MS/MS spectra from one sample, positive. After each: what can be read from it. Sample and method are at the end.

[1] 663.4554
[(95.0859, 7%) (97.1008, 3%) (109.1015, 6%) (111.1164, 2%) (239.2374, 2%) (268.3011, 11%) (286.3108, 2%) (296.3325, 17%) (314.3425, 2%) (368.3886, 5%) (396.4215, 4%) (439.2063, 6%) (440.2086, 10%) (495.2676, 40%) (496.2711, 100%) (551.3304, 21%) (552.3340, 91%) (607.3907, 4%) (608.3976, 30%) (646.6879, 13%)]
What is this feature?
Likely Tris(2,4-di-tert-butylphenyl)phosphate, CC(C)(C)c1ccc(OP(=O)(Oc2ccc(C(C)(C)C)cc2C(C)(C)C)Oc2ccc(C(C)(C)C)cc2C(C)(C)C)c(C(C)(C)C)c1 (C42H63O4P, [M+H]+). RT 1602 s.

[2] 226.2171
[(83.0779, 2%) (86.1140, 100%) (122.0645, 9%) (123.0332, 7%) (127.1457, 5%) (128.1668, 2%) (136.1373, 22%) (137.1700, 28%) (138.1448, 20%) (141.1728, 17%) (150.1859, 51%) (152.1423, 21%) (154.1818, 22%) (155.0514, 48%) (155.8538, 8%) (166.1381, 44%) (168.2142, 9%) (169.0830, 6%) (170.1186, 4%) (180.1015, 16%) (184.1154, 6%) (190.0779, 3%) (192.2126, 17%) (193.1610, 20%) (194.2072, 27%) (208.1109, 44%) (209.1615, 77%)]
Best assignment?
Ion formula C14H28NO+; adduct and structure open. This scan alone may not settle the call. Some main peaks are unassigned, so the spectrum may be mixed. RT 1593 s.

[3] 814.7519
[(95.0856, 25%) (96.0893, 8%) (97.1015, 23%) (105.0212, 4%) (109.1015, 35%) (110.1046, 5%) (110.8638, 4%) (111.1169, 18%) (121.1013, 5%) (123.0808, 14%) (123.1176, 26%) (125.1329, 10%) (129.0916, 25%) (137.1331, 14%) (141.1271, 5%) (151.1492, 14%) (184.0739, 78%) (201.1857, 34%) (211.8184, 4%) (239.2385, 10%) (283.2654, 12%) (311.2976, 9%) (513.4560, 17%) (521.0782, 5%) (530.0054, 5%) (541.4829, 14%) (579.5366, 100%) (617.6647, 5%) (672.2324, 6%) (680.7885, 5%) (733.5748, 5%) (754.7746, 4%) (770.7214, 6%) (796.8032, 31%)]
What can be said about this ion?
Fragments with one fitting formula: 129.0916 C7H13O2+, 123.1176 C9H15+, 109.1015 C8H13+, 97.1015 C7H13+, 95.0856 C7H11+. RT 1604 s.

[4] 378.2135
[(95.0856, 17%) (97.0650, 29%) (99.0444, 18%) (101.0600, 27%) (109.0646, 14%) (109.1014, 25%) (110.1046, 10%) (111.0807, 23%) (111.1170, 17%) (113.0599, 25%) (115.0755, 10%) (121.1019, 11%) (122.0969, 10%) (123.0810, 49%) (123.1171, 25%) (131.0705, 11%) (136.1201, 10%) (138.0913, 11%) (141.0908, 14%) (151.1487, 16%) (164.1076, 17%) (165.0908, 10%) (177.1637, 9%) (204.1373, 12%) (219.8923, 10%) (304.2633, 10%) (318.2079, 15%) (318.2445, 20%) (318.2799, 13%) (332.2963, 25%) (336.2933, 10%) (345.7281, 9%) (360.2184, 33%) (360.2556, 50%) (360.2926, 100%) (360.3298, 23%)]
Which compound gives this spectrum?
Ion formula probably C17H32NO8+. This spectrum alone may not be enough to confirm it. Confidence 0.54. RT 1598 s.
Candidates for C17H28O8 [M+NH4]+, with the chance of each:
  C(OCC(COCC1CO1)(COCC1CO1)COCC1CO1)C1CO1: 11%
  not listed: 89%

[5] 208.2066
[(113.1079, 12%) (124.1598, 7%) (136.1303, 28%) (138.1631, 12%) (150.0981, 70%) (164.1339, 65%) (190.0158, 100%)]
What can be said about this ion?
Ion formula probably C14H26N+. Some main peaks are unassigned, so the spectrum may be mixed. RT 1591 s.

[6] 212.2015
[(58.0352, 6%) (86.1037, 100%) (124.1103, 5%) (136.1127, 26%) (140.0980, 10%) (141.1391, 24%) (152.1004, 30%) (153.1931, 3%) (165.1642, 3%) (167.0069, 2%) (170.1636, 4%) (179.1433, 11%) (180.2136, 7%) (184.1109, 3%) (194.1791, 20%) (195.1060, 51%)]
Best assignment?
Ion formula probably C13H26NO+. This scan alone may not settle the call. Some main peaks are unassigned, so the spectrum may be mixed. RT 1592 s.

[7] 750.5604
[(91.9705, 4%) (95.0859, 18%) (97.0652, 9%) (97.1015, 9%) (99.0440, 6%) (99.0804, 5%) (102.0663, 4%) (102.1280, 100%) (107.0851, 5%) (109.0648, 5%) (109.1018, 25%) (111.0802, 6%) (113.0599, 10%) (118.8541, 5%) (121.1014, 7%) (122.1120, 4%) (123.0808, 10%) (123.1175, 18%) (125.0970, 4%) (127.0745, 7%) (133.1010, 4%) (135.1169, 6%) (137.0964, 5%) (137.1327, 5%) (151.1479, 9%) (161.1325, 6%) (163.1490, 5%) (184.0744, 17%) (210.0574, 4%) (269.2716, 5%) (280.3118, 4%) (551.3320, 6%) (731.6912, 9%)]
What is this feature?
Fragments with one fitting formula: 123.1175 C9H15+, 123.0808 C8H11O+, 109.1018 C8H13+, 102.1280 C6H16N+, 95.0859 C7H11+. RT 1600 s.

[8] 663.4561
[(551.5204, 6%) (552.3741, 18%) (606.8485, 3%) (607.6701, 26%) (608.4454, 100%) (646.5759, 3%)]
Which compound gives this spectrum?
Ion formula C42H64O4P+; adduct and structure open. This scan alone may not settle the call. Some main peaks are unassigned, so the spectrum may be mixed. RT 1592 s.

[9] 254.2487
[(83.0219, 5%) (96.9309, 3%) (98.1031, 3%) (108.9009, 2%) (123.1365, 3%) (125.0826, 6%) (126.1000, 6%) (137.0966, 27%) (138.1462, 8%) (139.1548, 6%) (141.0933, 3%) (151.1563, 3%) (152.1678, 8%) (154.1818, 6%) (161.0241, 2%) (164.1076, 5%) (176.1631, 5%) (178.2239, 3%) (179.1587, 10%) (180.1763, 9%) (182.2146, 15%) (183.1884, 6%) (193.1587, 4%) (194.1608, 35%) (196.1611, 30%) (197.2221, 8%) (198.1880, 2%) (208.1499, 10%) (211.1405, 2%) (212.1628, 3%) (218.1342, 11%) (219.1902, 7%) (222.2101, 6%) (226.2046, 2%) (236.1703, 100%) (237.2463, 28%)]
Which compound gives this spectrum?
No annotation. RT 1598 s.

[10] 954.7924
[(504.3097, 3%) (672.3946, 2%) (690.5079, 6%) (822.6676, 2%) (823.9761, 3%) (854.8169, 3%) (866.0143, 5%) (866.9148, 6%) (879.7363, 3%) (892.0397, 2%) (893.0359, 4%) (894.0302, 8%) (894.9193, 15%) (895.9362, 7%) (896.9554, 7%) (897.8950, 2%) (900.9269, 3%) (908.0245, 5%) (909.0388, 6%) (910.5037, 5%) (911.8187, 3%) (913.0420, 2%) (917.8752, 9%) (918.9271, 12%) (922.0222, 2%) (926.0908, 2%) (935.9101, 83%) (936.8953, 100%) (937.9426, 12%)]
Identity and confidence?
Ion formula probably C56H109NO8P+. This ion alone may not settle the call. Some main peaks are unassigned, so the spectrum may be mixed. RT 1591 s.

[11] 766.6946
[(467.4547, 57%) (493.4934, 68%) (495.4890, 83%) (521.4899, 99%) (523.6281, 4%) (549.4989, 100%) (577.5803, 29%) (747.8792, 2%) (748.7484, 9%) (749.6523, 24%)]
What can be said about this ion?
Ion formula probably C47H92NO6+. RT 1603 s.

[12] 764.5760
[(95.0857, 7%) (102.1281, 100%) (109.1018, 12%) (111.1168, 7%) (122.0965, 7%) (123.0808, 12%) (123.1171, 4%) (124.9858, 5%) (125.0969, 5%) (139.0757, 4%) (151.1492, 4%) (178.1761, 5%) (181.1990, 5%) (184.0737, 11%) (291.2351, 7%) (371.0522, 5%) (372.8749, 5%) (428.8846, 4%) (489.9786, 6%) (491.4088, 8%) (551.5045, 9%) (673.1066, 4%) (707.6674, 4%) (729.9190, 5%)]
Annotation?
Fragments with one fitting formula: 123.0808 C8H11O+, 111.1168 C8H15+, 109.1018 C8H13+, 102.1281 C6H16N+, 95.0857 C7H11+. RT 1599 s.

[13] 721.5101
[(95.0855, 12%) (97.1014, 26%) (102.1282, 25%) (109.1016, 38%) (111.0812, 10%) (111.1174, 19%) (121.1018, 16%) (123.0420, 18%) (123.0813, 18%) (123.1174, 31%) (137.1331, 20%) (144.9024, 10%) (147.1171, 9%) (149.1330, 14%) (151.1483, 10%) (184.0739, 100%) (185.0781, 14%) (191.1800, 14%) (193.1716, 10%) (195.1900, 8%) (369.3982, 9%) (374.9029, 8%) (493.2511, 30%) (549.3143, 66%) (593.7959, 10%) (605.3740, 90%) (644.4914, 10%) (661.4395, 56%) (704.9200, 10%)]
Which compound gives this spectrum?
Fragments with one fitting formula: 137.1331 C10H17+, 123.1174 C9H15+, 109.1016 C8H13+, 102.1282 C6H16N+, 97.1014 C7H13+. RT 1596 s.

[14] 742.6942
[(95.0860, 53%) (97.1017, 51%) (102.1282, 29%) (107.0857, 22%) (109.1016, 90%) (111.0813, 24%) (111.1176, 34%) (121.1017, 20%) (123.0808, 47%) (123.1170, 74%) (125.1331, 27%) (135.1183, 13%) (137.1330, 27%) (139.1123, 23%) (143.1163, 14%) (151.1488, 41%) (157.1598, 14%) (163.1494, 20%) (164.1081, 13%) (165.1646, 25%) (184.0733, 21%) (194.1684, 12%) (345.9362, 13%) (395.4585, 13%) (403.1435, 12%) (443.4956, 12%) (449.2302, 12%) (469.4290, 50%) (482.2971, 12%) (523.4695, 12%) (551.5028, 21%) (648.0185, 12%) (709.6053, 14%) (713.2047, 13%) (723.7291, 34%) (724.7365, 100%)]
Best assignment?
Ion formula probably C45H92NO6+. Confidence 0.71. RT 1593 s.

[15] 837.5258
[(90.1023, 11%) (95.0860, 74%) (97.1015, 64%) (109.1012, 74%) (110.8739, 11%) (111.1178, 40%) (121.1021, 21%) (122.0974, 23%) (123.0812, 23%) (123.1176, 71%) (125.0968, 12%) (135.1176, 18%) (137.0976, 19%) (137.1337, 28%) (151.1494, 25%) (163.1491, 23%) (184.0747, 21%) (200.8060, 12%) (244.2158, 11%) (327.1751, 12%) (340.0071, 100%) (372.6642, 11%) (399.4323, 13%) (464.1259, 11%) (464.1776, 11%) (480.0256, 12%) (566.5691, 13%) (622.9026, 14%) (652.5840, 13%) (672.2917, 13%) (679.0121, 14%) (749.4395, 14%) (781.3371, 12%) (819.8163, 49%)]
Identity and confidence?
Fragments with one fitting formula: 123.1176 C9H15+, 111.1178 C8H15+, 109.1012 C8H13+, 97.1015 C7H13+, 95.0860 C7H11+. RT 1595 s.

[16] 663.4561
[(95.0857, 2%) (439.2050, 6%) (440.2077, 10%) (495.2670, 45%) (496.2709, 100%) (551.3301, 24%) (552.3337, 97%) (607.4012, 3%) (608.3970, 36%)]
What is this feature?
Likely Tris(2,4-di-tert-butylphenyl)phosphate, CC(C)(C)c1ccc(OP(=O)(Oc2ccc(C(C)(C)C)cc2C(C)(C)C)Oc2ccc(C(C)(C)C)cc2C(C)(C)C)c(C(C)(C)C)c1 (C42H63O4P, [M+H]+). RT 1592 s.

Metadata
Source: Homo sapiens
Mass spectrometer: LTQ Orbitrap Velos
Sample metadata: treatment: SARS-CoV-2 infection (USA-WA1/2020); strain: HEK293T-ACE2; time: 24 h; material: cells
Project: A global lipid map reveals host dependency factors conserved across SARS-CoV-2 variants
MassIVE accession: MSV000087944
